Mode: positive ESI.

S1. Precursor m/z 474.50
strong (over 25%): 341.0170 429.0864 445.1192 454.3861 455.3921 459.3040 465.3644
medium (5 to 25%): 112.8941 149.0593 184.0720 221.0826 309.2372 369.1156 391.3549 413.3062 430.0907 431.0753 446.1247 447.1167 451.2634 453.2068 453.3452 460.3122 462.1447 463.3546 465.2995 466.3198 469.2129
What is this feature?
Reads as siloxane background ion. This scan alone may not settle the call. Confidence 0.93. It comes off at 21.0 min.

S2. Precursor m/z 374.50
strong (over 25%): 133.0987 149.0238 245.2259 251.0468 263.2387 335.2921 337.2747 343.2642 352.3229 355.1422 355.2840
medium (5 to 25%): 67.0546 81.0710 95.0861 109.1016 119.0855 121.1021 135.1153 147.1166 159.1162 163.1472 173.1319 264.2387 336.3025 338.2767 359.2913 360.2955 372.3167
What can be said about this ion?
Reads as siloxane background ion. This scan alone may not settle the call. Confidence 0.93. It comes off at 21.0 min.

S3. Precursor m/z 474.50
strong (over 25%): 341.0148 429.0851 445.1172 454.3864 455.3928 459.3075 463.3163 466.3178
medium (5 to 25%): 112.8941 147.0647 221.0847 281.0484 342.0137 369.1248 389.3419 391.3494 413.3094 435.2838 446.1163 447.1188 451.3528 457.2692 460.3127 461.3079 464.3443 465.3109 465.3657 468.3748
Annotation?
Reads as siloxane background ion. This scan alone may not settle the call. Confidence 0.93. It comes off at 21.0 min.

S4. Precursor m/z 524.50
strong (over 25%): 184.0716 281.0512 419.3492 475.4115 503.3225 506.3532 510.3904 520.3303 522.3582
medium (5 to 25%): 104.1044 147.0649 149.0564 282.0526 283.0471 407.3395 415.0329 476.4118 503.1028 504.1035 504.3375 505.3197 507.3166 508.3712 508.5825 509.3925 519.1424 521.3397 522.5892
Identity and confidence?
Reads as siloxane background ion. This scan alone may not settle the call. Confidence 0.93. It comes off at 21.0 min.

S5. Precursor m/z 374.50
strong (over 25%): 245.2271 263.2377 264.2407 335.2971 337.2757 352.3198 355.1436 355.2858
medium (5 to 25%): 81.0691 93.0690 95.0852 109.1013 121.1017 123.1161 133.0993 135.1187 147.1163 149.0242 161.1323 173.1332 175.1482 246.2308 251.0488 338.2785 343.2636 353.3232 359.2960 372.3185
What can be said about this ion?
Reads as siloxane background ion. This scan alone may not settle the call. Confidence 0.93. It comes off at 21.0 min.

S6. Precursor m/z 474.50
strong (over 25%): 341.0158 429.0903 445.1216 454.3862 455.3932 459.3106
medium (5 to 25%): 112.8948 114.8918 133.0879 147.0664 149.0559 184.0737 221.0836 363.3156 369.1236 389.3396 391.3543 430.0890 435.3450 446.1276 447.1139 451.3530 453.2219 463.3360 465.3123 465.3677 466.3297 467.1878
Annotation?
Reads as siloxane background ion. This scan alone may not settle the call. Confidence 0.93. It comes off at 21.0 min.

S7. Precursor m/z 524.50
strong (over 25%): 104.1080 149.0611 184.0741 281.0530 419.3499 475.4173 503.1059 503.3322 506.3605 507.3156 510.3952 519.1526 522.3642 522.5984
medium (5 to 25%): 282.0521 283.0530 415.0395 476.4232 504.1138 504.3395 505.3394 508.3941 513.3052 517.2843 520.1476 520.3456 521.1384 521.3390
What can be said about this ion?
Reads as siloxane background ion. This scan alone may not settle the call. Confidence 0.93. It comes off at 21.0 min.

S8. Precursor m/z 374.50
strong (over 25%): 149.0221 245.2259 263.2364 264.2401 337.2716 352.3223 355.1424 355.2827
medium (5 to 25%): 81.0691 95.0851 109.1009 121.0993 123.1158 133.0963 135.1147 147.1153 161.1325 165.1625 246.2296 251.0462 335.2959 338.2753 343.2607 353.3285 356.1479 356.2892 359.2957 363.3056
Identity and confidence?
Reads as siloxane background ion. This scan alone may not settle the call. Confidence 0.93. It comes off at 21.0 min.

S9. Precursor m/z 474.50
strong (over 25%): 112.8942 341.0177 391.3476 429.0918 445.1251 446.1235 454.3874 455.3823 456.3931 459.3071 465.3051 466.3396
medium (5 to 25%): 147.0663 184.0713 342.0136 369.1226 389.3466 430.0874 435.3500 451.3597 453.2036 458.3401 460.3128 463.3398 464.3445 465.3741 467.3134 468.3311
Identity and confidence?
Reads as siloxane background ion. This scan alone may not settle the call. Confidence 0.93. It comes off at 21.0 min.

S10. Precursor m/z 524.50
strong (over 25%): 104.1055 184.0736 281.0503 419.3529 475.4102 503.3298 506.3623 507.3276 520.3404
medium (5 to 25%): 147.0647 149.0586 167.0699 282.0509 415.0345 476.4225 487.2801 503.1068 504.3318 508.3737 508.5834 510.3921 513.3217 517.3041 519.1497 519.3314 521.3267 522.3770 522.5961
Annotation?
Reads as siloxane background ion. This scan alone may not settle the call. Confidence 0.93. It comes off at 21.0 min.

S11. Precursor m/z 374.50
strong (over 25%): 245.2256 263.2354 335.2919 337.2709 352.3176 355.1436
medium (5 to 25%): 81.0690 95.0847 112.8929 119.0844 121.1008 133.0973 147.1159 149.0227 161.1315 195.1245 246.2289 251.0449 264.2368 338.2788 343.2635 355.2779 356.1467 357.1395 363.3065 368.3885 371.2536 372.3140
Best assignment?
Reads as siloxane background ion. This scan alone may not settle the call. Confidence 0.93. It comes off at 21.0 min.

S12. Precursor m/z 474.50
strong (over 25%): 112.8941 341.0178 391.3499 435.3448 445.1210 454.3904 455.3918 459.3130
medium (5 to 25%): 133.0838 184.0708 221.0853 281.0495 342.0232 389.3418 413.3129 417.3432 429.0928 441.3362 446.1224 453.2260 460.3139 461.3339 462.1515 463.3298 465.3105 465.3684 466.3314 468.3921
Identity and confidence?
Reads as siloxane background ion. This scan alone may not settle the call. Confidence 0.93. It comes off at 21.0 min.

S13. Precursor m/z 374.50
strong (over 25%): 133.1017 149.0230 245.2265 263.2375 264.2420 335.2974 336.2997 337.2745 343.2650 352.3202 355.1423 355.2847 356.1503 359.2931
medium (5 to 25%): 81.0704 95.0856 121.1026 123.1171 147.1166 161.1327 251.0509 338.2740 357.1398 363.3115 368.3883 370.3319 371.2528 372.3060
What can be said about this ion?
Reads as siloxane background ion. This scan alone may not settle the call. Confidence 0.93. It comes off at 21.1 min.

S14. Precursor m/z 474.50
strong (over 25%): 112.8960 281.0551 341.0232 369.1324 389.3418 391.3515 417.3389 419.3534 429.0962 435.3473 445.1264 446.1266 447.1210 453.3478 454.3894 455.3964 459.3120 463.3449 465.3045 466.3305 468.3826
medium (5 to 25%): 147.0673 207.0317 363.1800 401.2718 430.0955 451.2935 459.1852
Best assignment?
Reads as siloxane background ion. This scan alone may not settle the call. Confidence 0.93. It comes off at 21.1 min.

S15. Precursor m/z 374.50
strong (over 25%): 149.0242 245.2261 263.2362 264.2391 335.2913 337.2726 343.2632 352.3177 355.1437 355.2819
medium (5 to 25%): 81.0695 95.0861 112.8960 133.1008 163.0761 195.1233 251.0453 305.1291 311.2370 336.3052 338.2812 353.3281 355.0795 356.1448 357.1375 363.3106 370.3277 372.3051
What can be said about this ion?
Reads as siloxane background ion. This scan alone may not settle the call. Confidence 0.93. It comes off at 21.1 min.

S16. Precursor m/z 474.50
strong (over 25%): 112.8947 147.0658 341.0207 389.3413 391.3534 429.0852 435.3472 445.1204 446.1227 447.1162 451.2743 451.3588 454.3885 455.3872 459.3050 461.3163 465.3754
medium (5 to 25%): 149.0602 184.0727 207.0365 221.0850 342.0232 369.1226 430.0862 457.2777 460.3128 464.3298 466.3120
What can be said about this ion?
Reads as siloxane background ion. This scan alone may not settle the call. Confidence 0.93. It comes off at 21.1 min.

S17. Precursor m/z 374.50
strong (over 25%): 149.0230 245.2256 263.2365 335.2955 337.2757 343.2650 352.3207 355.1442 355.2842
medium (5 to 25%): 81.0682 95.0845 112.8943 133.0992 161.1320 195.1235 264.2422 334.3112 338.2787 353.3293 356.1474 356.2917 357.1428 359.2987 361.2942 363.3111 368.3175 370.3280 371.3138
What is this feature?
Reads as siloxane background ion. This scan alone may not settle the call. Confidence 0.93. It comes off at 21.1 min.

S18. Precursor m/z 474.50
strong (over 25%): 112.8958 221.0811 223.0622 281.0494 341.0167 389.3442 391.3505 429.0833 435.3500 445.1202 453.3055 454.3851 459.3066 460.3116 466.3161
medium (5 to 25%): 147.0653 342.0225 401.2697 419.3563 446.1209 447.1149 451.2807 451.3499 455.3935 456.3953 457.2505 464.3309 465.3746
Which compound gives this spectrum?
Reads as siloxane background ion. This scan alone may not settle the call. Confidence 0.93. It comes off at 21.1 min.

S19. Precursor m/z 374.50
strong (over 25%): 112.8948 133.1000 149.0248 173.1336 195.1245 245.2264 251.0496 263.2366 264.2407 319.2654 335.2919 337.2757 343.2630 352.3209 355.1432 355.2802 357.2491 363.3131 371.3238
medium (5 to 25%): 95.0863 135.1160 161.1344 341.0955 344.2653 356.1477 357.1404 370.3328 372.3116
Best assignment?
Reads as siloxane background ion. This scan alone may not settle the call. Confidence 0.93. It comes off at 21.1 min.

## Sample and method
Sample origin: Homo sapiens
Instrument: TripleTOF 5600+
Clinical group: NASH without carcinoma
Method: SWATH positive mode
Material: serum
Project: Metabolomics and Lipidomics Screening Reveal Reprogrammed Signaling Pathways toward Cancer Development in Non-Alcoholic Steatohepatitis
Keywords: NASH, HCC, Cancer, Metabolomics
Repository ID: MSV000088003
